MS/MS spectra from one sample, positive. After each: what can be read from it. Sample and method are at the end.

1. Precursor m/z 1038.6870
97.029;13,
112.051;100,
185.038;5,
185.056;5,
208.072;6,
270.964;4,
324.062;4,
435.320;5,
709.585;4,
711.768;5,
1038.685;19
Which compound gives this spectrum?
Tentatively CDP-2,3-bis-O-(phytanyl)-glycerol, CC(C)CCCC(C)CCCC(C)CCCC(C)CCOCC(COP(=O)(O)OP(=O)(O)OCC1OC(n2ccc(N)nc2=O)C(O)C1O)OCCC(C)CCCC(C)CCCC(C)CCCC(C)C or a related isomer (C52H101N3O13P2, [M+H]+). Confidence 0.51. Retention 2012 s.
Candidates for C52H101N3O13P2 [M+H]+, with the chance of each: CDP-2,3-bis-O-(phytanyl)-glycerol, CC(C)CCCC(C)CCCC(C)CCCC(C)CCOCC(COP(=O)(O)OP(=O)(O)OCC1OC(n2ccc(N)nc2=O)C(O)C1O)OCCC(C)CCCC(C)CCCC(C)CCCC(C)C, p=0.35; none of these, p=0.65
Assigned peaks: 1038.685 precursor; 208.072 C9H10N3O3+; 185.056 C7H9N2O4+; 185.038 C8H10O3P+; 112.051 C4H6N3O+; 97.029 C5H5O2+

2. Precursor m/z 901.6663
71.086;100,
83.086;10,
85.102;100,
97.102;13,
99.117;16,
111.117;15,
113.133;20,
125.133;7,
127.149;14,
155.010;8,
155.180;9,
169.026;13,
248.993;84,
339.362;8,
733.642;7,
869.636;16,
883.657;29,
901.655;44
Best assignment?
Tentatively PGP-Me, COP(=O)(O)OCC(O)COP(=O)(O)OCC(COCCC(C)CCCC(C)CCCC(C)CCCC(C)C)OCCC(C)CCCC(C)CCCC(C)CCCC(C)C or a related isomer (C47H98O11P2, [M+H]+). Confidence 0.54. Retention 2021 s.
Candidates for C47H98O11P2 [M+H]+, with the chance of each: PGP-Me, COP(=O)(O)OCC(O)COP(=O)(O)OCC(COCCC(C)CCCC(C)CCCC(C)CCCC(C)C)OCCC(C)CCCC(C)CCCC(C)CCCC(C)C, p=0.54; none of these, p=0.46
Assigned peaks: 883.657 C47H97O10P2+; 733.642 C43H91O4P2+; 248.993 C4H11O8P2+; 169.026 C4H10O5P+; 155.180 C11H23+; 127.149 C9H19+; 125.133 C9H17+; 113.133 C8H17+; 111.117 C8H15+; 99.117 C7H15+; 97.102 C7H13+; 85.102 C6H13+; 83.086 C6H11+; 71.086 C5H11+

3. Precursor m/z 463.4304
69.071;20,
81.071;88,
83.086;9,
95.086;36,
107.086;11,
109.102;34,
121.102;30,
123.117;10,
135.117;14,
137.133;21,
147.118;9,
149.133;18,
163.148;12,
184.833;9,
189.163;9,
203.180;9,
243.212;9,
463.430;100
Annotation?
Candidate ion formulas, none certain: C34H55+, score 0.72. Assuming C34H55+: assigned ions: 243.212 C18H27+, 203.180 C15H23+, 163.148 C12H19+, 149.133 C11H17+, 147.118 C11H15+, 137.133 C10H17+, 135.117 C10H15+, 123.117 C9H15+, 121.102 C9H13+, 109.102 C8H13+, 107.086 C8H11+, 95.086 C7H11+, 83.086 C6H11+, 81.071 C6H9+, 69.071 C5H9+. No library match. Retention 2020 s.

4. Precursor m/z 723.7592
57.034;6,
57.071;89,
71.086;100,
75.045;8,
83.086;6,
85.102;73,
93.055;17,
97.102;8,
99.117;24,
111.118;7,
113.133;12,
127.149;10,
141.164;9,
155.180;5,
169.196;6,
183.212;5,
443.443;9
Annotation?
Likely formula C48H98O3 ([M+H]+, ion C48H99O3+). Confidence 0.86. Retention 2015 s.
Candidates for C48H98O3 [M+H]+, with the chance of each: CC(C)CCCC(C)CCCC(C)CCCC(C)CCCC(C)CCOC(CO)COCCC(C)CCCC(C)CCCC(C)CCCC(C)C, p=0.08; CC(C)CCCC(C)CCCC(C)CCCC(C)CCCC(C)CCOCC(CO)OCCC(C)CCCC(C)CCCC(C)CCCC(C)C (in silico), p=0.03; none of these, p=0.89
Assigned peaks: 183.212 C13H27+; 169.196 C12H25+; 155.180 C11H23+; 141.164 C10H21+; 127.149 C9H19+; 113.133 C8H17+; 111.118 C8H15+; 99.117 C7H15+; 97.102 C7H13+; 93.055 C3H9O3+; 85.102 C6H13+; 83.086 C6H11+; 75.045 C3H7O2+; 71.086 C5H11+; 57.071 C4H9+; 57.034 C3H5O+

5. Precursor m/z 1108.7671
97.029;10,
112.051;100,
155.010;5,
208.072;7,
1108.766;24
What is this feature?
Low-mass fragments fit 112.051 C4H6N3O+, 97.029 C5H5O2+. Formula: undetermined. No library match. Retention 2021 s.

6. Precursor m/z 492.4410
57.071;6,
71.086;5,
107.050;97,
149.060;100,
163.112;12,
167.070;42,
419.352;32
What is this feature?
Tentatively octadecyl 3-(3-tert-butyl-4-hydroxyphenyl)propanoate, CCCCCCCCCCCCCCCCCCOC(=O)CCc1ccc(O)c(C(C)(C)C)c1 or a related isomer (C31H54O3, [M+NH4]+). Likely class: Fatty Acyls. Confidence 0.52. Retention 2014 s.
Candidates for C31H54O3 [M+NH4]+, with the chance of each: octadecyl 3-(3-tert-butyl-4-hydroxyphenyl)propanoate, CCCCCCCCCCCCCCCCCCOC(=O)CCc1ccc(O)c(C(C)(C)C)c1, p=0.41; tetradecyl 3-(3,5-ditert-butyl-4-hydroxyphenyl)propanoate, CCCCCCCCCCCCCCOC(=O)CCc1cc(C(C)(C)C)c(O)c(C(C)(C)C)c1, p=0.04; none of these, p=0.55
Assigned peaks: 167.070 C9H11O3+; 163.112 C11H15O+; 149.060 C9H9O2+; 107.050 C7H7O+; 71.086 C5H11+; 57.071 C4H9+

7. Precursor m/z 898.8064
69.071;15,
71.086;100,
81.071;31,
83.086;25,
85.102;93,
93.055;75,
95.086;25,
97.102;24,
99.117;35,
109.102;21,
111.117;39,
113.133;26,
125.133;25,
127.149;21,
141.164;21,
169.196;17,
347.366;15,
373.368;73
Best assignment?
Low-mass fragments fit 169.196 C12H25+, 141.164 C10H21+, 127.149 C9H19+, 125.133 C9H17+, 113.133 C8H17+, 111.117 C8H15+, 109.102 C8H13+, 99.117 C7H15+, 97.102 C7H13+, 95.086 C7H11+, 93.055 C3H9O3+, 85.102 C6H13+, 83.086 C6H11+, 81.071 C6H9+, 69.071 C5H9+. Formula: undetermined. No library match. Retention 2010 s.

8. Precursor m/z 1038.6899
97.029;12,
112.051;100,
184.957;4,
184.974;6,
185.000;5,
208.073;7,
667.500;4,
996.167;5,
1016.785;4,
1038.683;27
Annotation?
Tentatively CDP-2,3-bis-O-(phytanyl)-glycerol, CC(C)CCCC(C)CCCC(C)CCCC(C)CCOCC(COP(=O)(O)OP(=O)(O)OCC1OC(n2ccc(N)nc2=O)C(O)C1O)OCCC(C)CCCC(C)CCCC(C)CCCC(C)C or a related isomer (C52H101N3O13P2, [M+H]+). Confidence 0.51. Retention 2020 s.
Candidates for C52H101N3O13P2 [M+H]+, with the chance of each: CDP-2,3-bis-O-(phytanyl)-glycerol, CC(C)CCCC(C)CCCC(C)CCCC(C)CCOCC(COP(=O)(O)OP(=O)(O)OCC1OC(n2ccc(N)nc2=O)C(O)C1O)OCCC(C)CCCC(C)CCCC(C)CCCC(C)C, p=0.35; none of these, p=0.65
Assigned peaks: 1038.683 precursor; 208.073 C9H10N3O3+; 185.000 C7H6O4P+; 184.957 C2HO10+; 112.051 C4H6N3O+; 97.029 C5H5O2+

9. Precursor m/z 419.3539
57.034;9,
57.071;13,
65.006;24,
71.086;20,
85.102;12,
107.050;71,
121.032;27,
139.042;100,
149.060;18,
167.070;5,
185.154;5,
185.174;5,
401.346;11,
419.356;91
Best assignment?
Ion formula probably C27H47O3+. A better scan would help confirm this. Retention 2009 s.

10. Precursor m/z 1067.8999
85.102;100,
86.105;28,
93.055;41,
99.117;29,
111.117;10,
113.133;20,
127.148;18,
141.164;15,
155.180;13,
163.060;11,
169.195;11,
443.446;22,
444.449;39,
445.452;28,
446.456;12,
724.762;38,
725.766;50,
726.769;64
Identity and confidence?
Low-mass fragments fit 155.180 C11H23+, 127.148 C9H19+, 113.133 C8H17+, 111.117 C8H15+, 99.117 C7H15+, 93.055 C3H9O3+, 85.102 C6H13+. Formula: undetermined. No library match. Retention 2009 s.

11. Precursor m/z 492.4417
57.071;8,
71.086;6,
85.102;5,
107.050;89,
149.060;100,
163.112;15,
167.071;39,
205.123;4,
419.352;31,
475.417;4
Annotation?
Tentatively octadecyl 3-(3-tert-butyl-4-hydroxyphenyl)propanoate, CCCCCCCCCCCCCCCCCCOC(=O)CCc1ccc(O)c(C(C)(C)C)c1 or a related isomer (C31H54O3, [M+NH4]+). Likely class: Fatty Acyls. Confidence 0.52. Retention 2021 s.
Candidates for C31H54O3 [M+NH4]+, with the chance of each: octadecyl 3-(3-tert-butyl-4-hydroxyphenyl)propanoate, CCCCCCCCCCCCCCCCCCOC(=O)CCc1ccc(O)c(C(C)(C)C)c1, p=0.41; tetradecyl 3-(3,5-ditert-butyl-4-hydroxyphenyl)propanoate, CCCCCCCCCCCCCCOC(=O)CCc1cc(C(C)(C)C)c(O)c(C(C)(C)C)c1, p=0.04; none of these, p=0.55
Assigned peaks: 475.417 C31H55O3+; 205.123 C13H17O2+; 167.071 C9H11O3+; 163.112 C11H15O+; 149.060 C9H9O2+; 107.050 C7H7O+; 85.102 C6H13+; 71.086 C5H11+; 57.071 C4H9+

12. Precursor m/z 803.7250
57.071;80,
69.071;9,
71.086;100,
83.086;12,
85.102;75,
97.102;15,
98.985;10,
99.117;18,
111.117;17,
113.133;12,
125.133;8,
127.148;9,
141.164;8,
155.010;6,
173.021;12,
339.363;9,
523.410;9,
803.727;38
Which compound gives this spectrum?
Ion formula probably C48H100O6P+. Confidence 0.56. Retention 2009 s.
Assigned peaks: 803.727 precursor; 339.363 C23H47O+; 173.021 C3H10O6P+; 155.010 C3H8O5P+; 141.164 C10H21+; 127.148 C9H19+; 125.133 C9H17+; 113.133 C8H17+; 111.117 C8H15+; 99.117 C7H15+; 98.985 H4O4P+; 97.102 C7H13+; 85.102 C6H13+; 83.086 C6H11+; 71.086 C5H11+; 69.071 C5H9+; 57.071 C4H9+

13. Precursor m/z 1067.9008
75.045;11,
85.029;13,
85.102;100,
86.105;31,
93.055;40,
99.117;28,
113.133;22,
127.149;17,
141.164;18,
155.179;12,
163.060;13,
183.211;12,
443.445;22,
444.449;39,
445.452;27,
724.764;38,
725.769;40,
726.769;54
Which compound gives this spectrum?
Low-mass fragments fit 127.149 C9H19+, 113.133 C8H17+, 99.117 C7H15+, 93.055 C3H9O3+, 85.102 C6H13+, 85.029 C4H5O2+, 75.045 C3H7O2+. Formula: undetermined. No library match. Retention 2016 s.

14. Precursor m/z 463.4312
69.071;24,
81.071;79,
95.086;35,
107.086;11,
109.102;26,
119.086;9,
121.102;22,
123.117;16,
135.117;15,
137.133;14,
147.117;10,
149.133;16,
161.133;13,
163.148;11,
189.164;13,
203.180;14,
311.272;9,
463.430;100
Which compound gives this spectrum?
Candidate ion formulas, none certain: C34H55+, score 0.55. Assuming C34H55+: peaks explained: 203.180 C15H23+, 189.164 C14H21+, 163.148 C12H19+, 161.133 C12H17+, 149.133 C11H17+, 147.117 C11H15+, 137.133 C10H17+, 135.117 C10H15+, 123.117 C9H15+, 121.102 C9H13+, 119.086 C9H11+, 109.102 C8H13+, 107.086 C8H11+, 95.086 C7H11+, 81.071 C6H9+, 69.071 C5H9+. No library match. Retention 2009 s.

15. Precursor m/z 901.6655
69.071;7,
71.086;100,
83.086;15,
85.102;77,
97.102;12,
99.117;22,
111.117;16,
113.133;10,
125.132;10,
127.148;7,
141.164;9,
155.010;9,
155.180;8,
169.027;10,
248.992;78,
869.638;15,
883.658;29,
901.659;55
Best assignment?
Mass differences fit H2O to 883.658. Low-mass fragments fit 113.133 C8H17+, 111.117 C8H15+, 99.117 C7H15+, 97.102 C7H13+, 85.102 C6H13+, 83.086 C6H11+. Formula: undetermined. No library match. Retention 2014 s.

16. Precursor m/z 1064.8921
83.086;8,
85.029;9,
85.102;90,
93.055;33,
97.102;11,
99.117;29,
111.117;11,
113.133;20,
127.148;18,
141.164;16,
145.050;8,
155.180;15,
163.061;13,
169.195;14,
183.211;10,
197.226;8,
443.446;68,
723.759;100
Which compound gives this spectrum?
Low-mass fragments fit 127.148 C9H19+, 113.133 C8H17+, 111.117 C8H15+, 99.117 C7H15+, 97.102 C7H13+, 93.055 C3H9O3+, 85.102 C6H13+, 85.029 C4H5O2+, 83.086 C6H11+. Formula: undetermined. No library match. Retention 2008 s.

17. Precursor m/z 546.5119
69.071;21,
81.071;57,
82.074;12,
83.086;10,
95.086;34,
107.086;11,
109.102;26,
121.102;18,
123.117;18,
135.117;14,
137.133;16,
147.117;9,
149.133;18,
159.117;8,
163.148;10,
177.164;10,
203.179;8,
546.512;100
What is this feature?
Low-mass fragments fit 159.117 C12H15+, 149.133 C11H17+, 147.117 C11H15+, 137.133 C10H17+, 135.117 C10H15+, 123.117 C9H15+, 121.102 C9H13+, 109.102 C8H13+, 107.086 C8H11+, 95.086 C7H11+, 83.086 C6H11+, 81.071 C6H9+. Formula: undetermined. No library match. Retention 2010 s.

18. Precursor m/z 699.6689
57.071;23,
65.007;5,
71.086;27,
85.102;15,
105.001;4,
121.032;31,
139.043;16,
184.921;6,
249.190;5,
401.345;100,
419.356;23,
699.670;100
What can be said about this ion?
Low-mass fragments fit 85.102 C6H13+, 71.086 C5H11+. Formula: undetermined. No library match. Retention 2011 s.

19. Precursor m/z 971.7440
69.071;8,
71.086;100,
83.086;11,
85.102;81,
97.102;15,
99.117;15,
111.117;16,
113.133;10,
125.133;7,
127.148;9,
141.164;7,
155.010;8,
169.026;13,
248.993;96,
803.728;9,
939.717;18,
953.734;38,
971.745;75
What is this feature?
Low-mass fragments fit 127.148 C9H19+, 125.133 C9H17+, 113.133 C8H17+, 111.117 C8H15+, 99.117 C7H15+, 97.102 C7H13+, 85.102 C6H13+, 83.086 C6H11+, 71.086 C5H11+. Formula: undetermined. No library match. Retention 2008 s.

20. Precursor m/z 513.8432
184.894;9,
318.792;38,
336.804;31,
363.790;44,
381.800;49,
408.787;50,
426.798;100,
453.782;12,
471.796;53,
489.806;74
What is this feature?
Likely inorganic or metal-containing ion. Confidence 0.80. Retention 2011 s.

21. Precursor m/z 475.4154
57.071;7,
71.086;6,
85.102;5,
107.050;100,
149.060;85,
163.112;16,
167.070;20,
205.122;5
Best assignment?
[M+H]+ of C31H54O3; probably octadecyl 3-(3-tert-butyl-4-hydroxyphenyl)propanoate, CCCCCCCCCCCCCCCCCCOC(=O)CCc1ccc(O)c(C(C)(C)C)c1 or a near isomer. Confidence 0.71. Retention 2023 s.
Candidates for C31H54O3 [M+H]+, with the chance of each: octadecyl 3-(3-tert-butyl-4-hydroxyphenyl)propanoate, CCCCCCCCCCCCCCCCCCOC(=O)CCc1ccc(O)c(C(C)(C)C)c1, p=0.71; tetradecyl 3-(3,5-ditert-butyl-4-hydroxyphenyl)propanoate, CCCCCCCCCCCCCCOC(=O)CCc1cc(C(C)(C)C)c(O)c(C(C)(C)C)c1, p=0.04; none of these, p=0.25
Assigned peaks: 205.122 C13H17O2+; 167.070 C9H11O3+; 163.112 C11H15O+; 149.060 C9H9O2+; 107.050 C7H7O+; 85.102 C6H13+; 71.086 C5H11+; 57.071 C4H9+

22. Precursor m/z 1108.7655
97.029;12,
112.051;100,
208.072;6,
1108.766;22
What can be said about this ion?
Low-mass fragments fit 112.051 C4H6N3O+, 97.029 C5H5O2+. Formula: undetermined. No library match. Retention 2014 s.

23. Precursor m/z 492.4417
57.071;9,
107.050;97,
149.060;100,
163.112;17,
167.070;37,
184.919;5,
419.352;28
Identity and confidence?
Tentatively octadecyl 3-(3-tert-butyl-4-hydroxyphenyl)propanoate, CCCCCCCCCCCCCCCCCCOC(=O)CCc1ccc(O)c(C(C)(C)C)c1 or a related isomer (C31H54O3, [M+NH4]+). Likely class: Fatty Acyls. Confidence 0.52. Retention 2006 s.
Candidates for C31H54O3 [M+NH4]+, with the chance of each: octadecyl 3-(3-tert-butyl-4-hydroxyphenyl)propanoate, CCCCCCCCCCCCCCCCCCOC(=O)CCc1ccc(O)c(C(C)(C)C)c1, p=0.41; tetradecyl 3-(3,5-ditert-butyl-4-hydroxyphenyl)propanoate, CCCCCCCCCCCCCCOC(=O)CCc1cc(C(C)(C)C)c(O)c(C(C)(C)C)c1, p=0.04; none of these, p=0.55
Assigned peaks: 167.070 C9H11O3+; 163.112 C11H15O+; 149.060 C9H9O2+; 107.050 C7H7O+; 57.071 C4H9+

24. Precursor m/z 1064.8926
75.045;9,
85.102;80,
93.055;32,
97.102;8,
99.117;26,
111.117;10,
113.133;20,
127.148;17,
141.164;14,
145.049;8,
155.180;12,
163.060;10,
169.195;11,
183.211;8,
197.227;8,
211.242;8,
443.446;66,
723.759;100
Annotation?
Low-mass fragments fit 127.148 C9H19+, 113.133 C8H17+, 111.117 C8H15+, 99.117 C7H15+, 97.102 C7H13+, 93.055 C3H9O3+, 85.102 C6H13+, 75.045 C3H7O2+. Formula: undetermined. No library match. Retention 2015 s.

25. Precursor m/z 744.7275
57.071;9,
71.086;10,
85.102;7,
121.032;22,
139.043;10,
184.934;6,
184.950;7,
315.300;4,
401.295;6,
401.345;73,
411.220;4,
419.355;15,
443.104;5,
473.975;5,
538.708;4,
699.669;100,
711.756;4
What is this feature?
Low-mass fragments fit 85.102 C6H13+, 71.086 C5H11+. Formula: undetermined. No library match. Retention 2022 s.

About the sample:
Organism or sample type: Halapricum desulfurican
Acquired on: Q Exactive
Material: archaeal cells, intact polar lipids
Strain: HSR12-1
Project: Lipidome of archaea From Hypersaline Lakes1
